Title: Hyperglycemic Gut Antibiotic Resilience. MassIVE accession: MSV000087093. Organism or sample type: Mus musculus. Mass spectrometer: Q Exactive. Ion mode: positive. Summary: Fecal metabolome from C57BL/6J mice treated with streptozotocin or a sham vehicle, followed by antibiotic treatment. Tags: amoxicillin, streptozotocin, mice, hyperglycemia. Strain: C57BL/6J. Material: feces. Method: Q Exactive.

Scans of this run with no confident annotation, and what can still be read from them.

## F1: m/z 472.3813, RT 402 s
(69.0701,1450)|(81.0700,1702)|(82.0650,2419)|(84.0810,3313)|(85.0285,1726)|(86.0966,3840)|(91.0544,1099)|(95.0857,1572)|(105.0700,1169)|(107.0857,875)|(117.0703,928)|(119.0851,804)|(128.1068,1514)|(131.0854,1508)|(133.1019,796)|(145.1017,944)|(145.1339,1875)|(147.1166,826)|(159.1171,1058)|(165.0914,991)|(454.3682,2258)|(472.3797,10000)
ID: Tentative formulas, best first: C30H50NO3+ 0.86. If C30H50NO3+: assigned ions: 454.3682 C30H48NO2+, 165.0914 C10H13O2+, 159.1171 C12H15+, 147.1166 C11H15+, 145.1017 C11H13+, 133.1019 C10H13+, 131.0854 C10H11+, 128.1068 C7H14NO+, 119.0851 C9H11+, 117.0703 C9H9+, 107.0857 C8H11+, 105.0700 C8H9+, 95.0857 C7H11+, 91.0544 C7H7+, 86.0966 C5H12N+, 85.0285 C4H5O2+, 84.0810 C5H10N+, 82.0650 C5H8N+, 81.0700 C6H9+, 69.0701 C5H9+.

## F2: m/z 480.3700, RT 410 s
(55.0546,1310) <C4H7+>|(67.0544,1619) <C5H7+>|(79.0544,1898) <C6H7+>|(81.0701,2561) <C6H9+>|(91.0544,1499) <C7H7+>|(93.0702,1990) <C7H9+>|(95.0857,1436) <C7H11+>|(105.0703,2041) <C8H9+>|(107.0858,2072) <C8H11+>|(119.0859,2012) <C9H11+>|(121.1011,1637) <C9H13+>|(126.0222,6440)|(131.0861,1423) <C10H11+>|(145.1017,1693) <C11H13+>|(157.1022,1399) <C12H13+>|(159.1170,1934) <C12H15+>|(171.1167,1433) <C13H15+>|(209.1319,1747) <C16H17+>|(227.1427,1299) <C16H19O+>|(319.2433,1340)|(337.2525,4297)|(462.2685,10000)
ID: C28H50NO5+; most likely C28H46O5 as [M+NH4]+. No structure assigned. Class: Steroids and steroid derivatives.
Chance of each structure for C28H46O5 [M+NH4]+: Methyl-3,7,12-trihydroxycholest-24-ene-26-oate, COC(=O)C(C)=CCCC(C)C1CCC2C3C(O)CC4CC(O)CCC4(C)C3CC(O)C12C: 8%; CC(CCC(=O)OCC=CCO)C1CCC2C3CCC4CC(O)CCC4(C)C3CC(O)C12C: 3%; C=CC(C)OC(=O)CCC(C)C1CCC2C3C(O)CC4CC(O)CCC4(C)C3CC(O)C12C (in silico): 3%; not listed: 86%

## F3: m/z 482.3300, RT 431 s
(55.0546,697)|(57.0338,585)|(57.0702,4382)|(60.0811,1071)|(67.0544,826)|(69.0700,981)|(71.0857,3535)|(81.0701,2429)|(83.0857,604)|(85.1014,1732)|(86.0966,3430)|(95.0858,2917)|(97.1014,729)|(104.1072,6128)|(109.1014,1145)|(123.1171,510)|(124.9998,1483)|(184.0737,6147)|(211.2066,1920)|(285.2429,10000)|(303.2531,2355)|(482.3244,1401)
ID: Tentative formulas, best first: C27H48NO4S+ 0.80. The first would be C27H47NO4S as [M+H]+. If C27H48NO4S+: assigned ions: 303.2531 C17H35O4+, 285.2429 C17H33O3+, 211.2066 C14H27O+, 123.1171 C9H15+, 109.1014 C8H13+, 104.1072 C5H14NO+, 97.1014 C7H13+, 95.0858 C7H11+, 86.0966 C5H12N+, 85.1014 C6H13+, 83.0857 C6H11+, 81.0701 C6H9+, 71.0857 C5H11+, 69.0700 C5H9+, 67.0544 C5H7+, 60.0811 C3H10N+, 57.0702 C4H9+, 57.0338 C3H5O+, 55.0546 C4H7+.

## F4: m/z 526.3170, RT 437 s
(57.0339,793) <C3H5O+>|(57.0703,3723) <C4H9+>|(60.0446,1071) <C2H6NO+>|(67.0545,1136) <C5H7+>|(69.0699,542) <C5H9+>|(70.0288,683) <C3H4NO+>|(71.0858,2150) <C5H11+>|(81.0701,905) <C6H9+>|(83.0856,920) <C6H11+>|(84.0807,525) <C5H10N+>|(85.1015,830) <C6H13+>|(88.0395,7314) <C3H6NO2+>|(95.0858,1438) <C7H11+>|(97.1014,766) <C7H13+>|(98.9843,2812) <H4O4P+>|(106.0501,3018) <C3H8NO3+>|(155.0106,3025) <C3H8O5P+>|(173.0214,769) <C3H10O6P+>|(184.1694,771) <C11H22NO+>|(341.3052,10000) <C21H41O3+>|(354.3016,740) <C21H40NO3+>|(421.2721,1724) <C21H42O6P+>
ID: Tentatively the lipid LPS 18:0 (C24H48NO9P, [M+H]+).

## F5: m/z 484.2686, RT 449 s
(57.0339,561) <C3H5O+>|(57.0702,3020) <C4H9+>|(60.0447,1082) <C2H6NO+>|(67.0543,462) <C5H7+>|(69.0700,1458) <C5H9+>|(70.0289,453) <C3H4NO+>|(71.0857,2018) <C5H11+>|(81.0702,1464) <C6H9+>|(83.0857,901) <C6H11+>|(85.1014,1022) <C6H13+>|(88.0395,6616) <C3H6NO2+>|(89.0599,767) <C4H9O2+>|(95.0858,1478) <C7H11+>|(97.1014,648) <C7H13+>|(98.9845,3259) <H4O4P+>|(106.0501,3098) <C3H8NO3+>|(109.1017,931) <C8H13+>|(155.0106,2430) <C3H8O5P+>|(173.0209,511) <C3H10O6P+>|(299.2584,10000) <C18H35O3+>|(312.2534,721) <C18H34NO3+>|(379.2235,2155)
ID: Tentatively the lipid LPS 15:0 (C21H42NO9P, [M+H]+).

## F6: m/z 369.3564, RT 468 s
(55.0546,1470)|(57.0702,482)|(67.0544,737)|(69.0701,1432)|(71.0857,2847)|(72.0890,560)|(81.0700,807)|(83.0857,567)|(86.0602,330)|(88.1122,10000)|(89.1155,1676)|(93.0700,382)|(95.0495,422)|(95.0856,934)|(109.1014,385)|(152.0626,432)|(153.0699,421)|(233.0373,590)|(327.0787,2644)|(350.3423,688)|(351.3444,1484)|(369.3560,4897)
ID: Ion formula probably C23H46NO2+. The selected precursor is its M+1 isotope peak.

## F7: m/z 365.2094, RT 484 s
(55.0545,482) <C4H7+>|(57.0338,517) <C3H5O+>|(57.0702,4153) <C4H9+>|(67.0545,1454) <C5H7+>|(69.0701,934) <C5H9+>|(71.0857,3284) <C5H11+>|(81.0699,1914) <C6H9+>|(83.0856,442) <C6H11+>|(85.1014,1061) <C6H13+>|(95.0856,2937) <C7H11+>|(97.1013,580) <C7H13+>|(98.9843,5508) <H4O4P+>|(109.1016,1220) <C8H13+>|(111.1168,437) <C8H15+>|(123.1173,716) <C9H15+>|(129.1027,304)|(137.1329,411) <C10H17+>|(155.0107,10000) <C3H8O5P+>|(211.2054,1628) <C14H27O+>
ID: Ion formula probably C17H34O6P+.

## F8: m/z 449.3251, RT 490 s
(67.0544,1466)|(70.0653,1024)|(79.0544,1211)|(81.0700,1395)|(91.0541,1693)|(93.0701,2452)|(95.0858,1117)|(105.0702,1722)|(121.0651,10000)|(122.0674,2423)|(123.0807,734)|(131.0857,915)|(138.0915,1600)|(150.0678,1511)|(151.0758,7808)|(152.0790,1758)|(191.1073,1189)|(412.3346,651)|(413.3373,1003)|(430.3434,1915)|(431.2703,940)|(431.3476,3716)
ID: By mass alone: 151.0758 C9H11O2+, 138.0915 C8H12NO+, 131.0857 C10H11+, 123.0807 C8H11O+, 121.0651 C8H9O+, 105.0702 C8H9+, 95.0858 C7H11+, 93.0701 C7H9+, 91.0541 C7H7+, 81.0700 C6H9+, 79.0544 C6H7+, 70.0653 C4H8N+, 67.0544 C5H7+. Possible markers: 91.0541 (benzyl or tropylium).

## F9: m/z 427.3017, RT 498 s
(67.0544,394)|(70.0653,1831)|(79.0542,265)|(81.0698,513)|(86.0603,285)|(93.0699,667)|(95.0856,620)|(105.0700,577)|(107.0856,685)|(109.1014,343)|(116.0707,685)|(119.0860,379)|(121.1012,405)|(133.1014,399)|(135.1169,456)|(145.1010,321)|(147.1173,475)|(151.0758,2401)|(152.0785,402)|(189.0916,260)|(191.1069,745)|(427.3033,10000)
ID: By mass alone: 151.0758 C9H11O2+, 147.1173 C11H15+, 145.1010 C11H13+, 135.1169 C10H15+, 133.1014 C10H13+, 121.1012 C9H13+, 119.0860 C9H11+, 116.0707 C5H10NO2+, 109.1014 C8H13+, 107.0856 C8H11+, 105.0700 C8H9+, 95.0856 C7H11+, 93.0699 C7H9+, 86.0603 C4H8NO+, 81.0698 C6H9+, 79.0542 C6H7+, 70.0653 C4H8N+, 67.0544 C5H7+. Possible markers: 70.0653 (proline immonium).

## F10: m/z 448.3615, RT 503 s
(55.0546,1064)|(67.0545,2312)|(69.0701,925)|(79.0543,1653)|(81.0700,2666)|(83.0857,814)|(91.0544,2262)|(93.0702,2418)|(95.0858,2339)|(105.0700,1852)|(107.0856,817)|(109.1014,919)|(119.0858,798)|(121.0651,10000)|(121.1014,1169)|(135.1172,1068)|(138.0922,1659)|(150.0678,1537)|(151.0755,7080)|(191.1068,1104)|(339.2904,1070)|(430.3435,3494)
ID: By mass alone: 138.0922 C8H12NO+, 135.1172 C10H15+, 121.1014 C9H13+, 121.0651 C8H9O+, 119.0858 C9H11+, 109.1014 C8H13+, 107.0856 C8H11+, 105.0700 C8H9+, 95.0858 C7H11+, 93.0702 C7H9+, 91.0544 C7H7+, 83.0857 C6H11+, 81.0700 C6H9+, 79.0543 C6H7+, 69.0701 C5H9+, 67.0545 C5H7+, 55.0546 C4H7+. Possible markers: 91.0544 (benzyl or tropylium).

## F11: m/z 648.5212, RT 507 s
(67.0545,5811) <C5H7+>|(81.0701,9170) <C6H9+>|(83.0856,2181) <C6H11+>|(85.0651,2673) <C5H9O+>|(93.0701,2642) <C7H9+>|(95.0858,8906) <C7H11+>|(105.0701,2622) <C8H9+>|(107.0859,2698) <C8H11+>|(109.1015,5039) <C8H13+>|(119.0861,2499) <C9H11+>|(121.1014,2155) <C9H13+>|(123.1173,2512) <C9H15+>|(131.0861,3179) <C10H11+>|(145.1014,2250) <C11H13+>|(159.1170,2344) <C12H15+>|(161.1328,2227) <C12H17+>|(171.1172,2264) <C13H15+>|(261.2218,2991) <C18H29O+>|(279.2324,10000) <C18H31O2+>|(281.2267,6362) <C21H29+>|(297.2432,6548) <C18H33O3+>|(299.2372,7456) <C21H31O+>
ID: C39H70NO6+; most likely C39H66O6 as [M+NH4]+. No structure assigned.

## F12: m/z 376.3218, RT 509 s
(57.0703,504) <C4H9+>|(91.0545,560) <C7H7+>|(93.0700,735) <C7H9+>|(95.0856,453) <C7H11+>|(103.0543,490) <C8H7+>|(121.0651,10000) <C8H9O+>|(138.0916,3086) <C8H12NO+>|(335.1667,778)|(376.3212,2993) <C24H42NO2+ precursor>
ID: [M+H]+ of C24H41NO2; probably N-[2-(4-hydroxyphenyl)ethyl]hexadecanamide, CCCCCCCCCCCCCCCC(=O)NCCc1ccc(O)cc1 or a near isomer.
Chance of each structure for C24H41NO2 [M+H]+: N-[2-(4-hydroxyphenyl)ethyl]hexadecanamide, CCCCCCCCCCCCCCCC(=O)NCCc1ccc(O)cc1: 48%; not listed: 52%

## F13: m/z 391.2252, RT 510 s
(55.0545,1830) <C4H7+>|(57.0339,1088) <C3H5O+>|(57.0702,1284) <C4H9+>|(67.0544,2703) <C5H7+>|(69.0700,3157) <C5H9+>|(71.0856,709) <C5H11+>|(79.0543,1625) <C6H7+>|(81.0701,3213) <C6H9+>|(83.0857,2715) <C6H11+>|(93.0702,1204) <C7H9+>|(95.0856,2269) <C7H11+>|(97.1013,1632) <C7H13+>|(98.9844,5762) <H4O4P+>|(107.0858,939) <C8H11+>|(109.1012,922) <C8H13+>|(111.0804,492) <C7H11O+>|(121.1013,1144) <C9H13+>|(123.1169,861) <C9H15+>|(135.1172,1486) <C10H15+>|(155.0107,10000) <C3H8O5P+>|(219.2106,1096) <C16H27+>|(237.2215,2474) <C16H29O+>
ID: Ion formula probably C19H36O6P+.

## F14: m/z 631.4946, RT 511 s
(67.0544,5156) <C5H7+>|(69.0702,3081) <C5H9+>|(81.0700,10000) <C6H9+>|(85.0648,2267) <C5H9O+>|(93.0700,2179) <C7H9+>|(95.0857,8115) <C7H11+>|(97.1013,2019) <C7H13+>|(105.0701,2754) <C8H9+>|(109.1013,3843) <C8H13+>|(119.0857,1984) <C9H11+>|(121.1013,2959) <C9H13+>|(131.0858,2373) <C10H11+>|(135.1173,2625) <C10H15+>|(145.1015,2130) <C11H13+>|(147.1166,2893) <C11H15+>|(159.1173,2546) <C12H15+>|(161.1329,2072) <C12H17+>|(261.2215,2649) <C18H29O+>|(279.2333,8335) <C18H31O2+>|(281.2251,3093)|(297.2455,3843)|(299.2370,4727) <C21H31O+>
ID: Ion formula probably C39H67O6+. Another ion of the same compound would help confirm this.

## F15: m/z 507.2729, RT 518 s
(55.0547,301) <C4H7+>|(65.0013,334) <C4HO+>|(67.0544,1437) <C5H7+>|(79.0545,399) <C6H7+>|(81.0700,1324) <C6H9+>|(83.0854,368) <C6H11+>|(91.0545,517) <C7H7+>|(93.0701,552) <C7H9+>|(95.0857,836) <C7H11+>|(98.9842,1123) <H4O4P+>|(105.0701,531) <C8H9+>|(107.0860,514) <C8H11+>|(109.1011,446) <C8H13+>|(119.8776,315)|(121.1011,342) <C9H13+>|(133.1015,567) <C10H13+>|(155.0105,388) <C3H8O5P+>|(195.0036,604)|(298.2792,329)|(313.2730,357) <C19H37O3+>|(335.2587,1371) <C21H35O3+>|(507.2717,10000) <C24H44O9P+ precursor>
ID: Likely the lipid LPG 18:3 (C24H43O9P, [M+H]+).

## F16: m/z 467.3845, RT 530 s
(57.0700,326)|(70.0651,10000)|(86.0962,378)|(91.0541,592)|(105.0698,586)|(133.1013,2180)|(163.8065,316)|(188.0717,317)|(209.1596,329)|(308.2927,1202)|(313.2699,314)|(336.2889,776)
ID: By mass alone: 133.1013 C10H13+, 105.0698 C8H9+, 91.0541 C7H7+, 70.0651 C4H8N+. Possible markers: 70.0651 (proline immonium). Tentative formulas, best first: C27H51N2O4+ 0.31.

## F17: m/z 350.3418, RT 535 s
(51.9069,451)|(55.0544,2634) <C4H7+>|(57.0700,1182) <C4H9+>|(67.0543,581) <C5H7+>|(67.9895,470)|(69.0698,2725) <C5H9+>|(71.0855,3638) <C5H11+>|(81.0697,1545) <C6H9+>|(83.0855,1299) <C6H11+>|(88.1120,9609) <C5H14N+>|(89.0597,611)|(95.0853,1577) <C7H11+>|(110.8447,521)|(133.1038,1133)|(151.0961,721)|(156.1376,839) <C9H18NO+>|(171.1192,865)|(184.1702,585) <C11H22NO+>|(198.1861,635) <C12H24NO+>|(217.8882,574)|(350.3411,10000) <C23H44NO+ precursor>
ID: [M+H]+ of C23H43NO; probably amylamine-C18:2, CCCCCC=CCC=CCCCCCCCC(=O)NCCCCC or a near isomer.
Chance of each structure for C23H43NO [M+H]+: amylamine-C18:2, CCCCCC=CCC=CCCCCCCCC(=O)NCCCCC: 35%; not listed: 65%

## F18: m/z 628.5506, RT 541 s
(55.0544,1077) <C4H7+>|(64.0850,602)|(67.0543,934) <C5H7+>|(69.0699,1562) <C5H9+>|(81.0698,1332) <C6H9+>|(83.0855,1163) <C6H11+>|(91.0539,811) <C7H7+>|(95.0856,1908) <C7H11+>|(97.1011,1587) <C7H13+>|(109.1010,1250) <C8H13+>|(119.0856,770) <C9H11+>|(121.1013,941) <C9H13+>|(133.1009,1027) <C10H13+>|(135.1166,679) <C10H15+>|(137.1310,702)|(217.1946,1682) <C16H25+>|(224.8271,616)|(235.2053,3896) <C16H27O+>|(253.2163,4146) <C16H29O2+>|(267.2326,863) <C17H31O2+>|(281.2458,1076)|(285.2416,10000)
ID: Ion formula probably C37H74NO6+.

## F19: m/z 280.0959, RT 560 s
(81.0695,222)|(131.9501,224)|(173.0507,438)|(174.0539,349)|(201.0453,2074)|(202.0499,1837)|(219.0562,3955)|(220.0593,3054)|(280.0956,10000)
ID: Probably not a sample metabolite as such: calcium adduct ion, CaC11H18N3O3+.
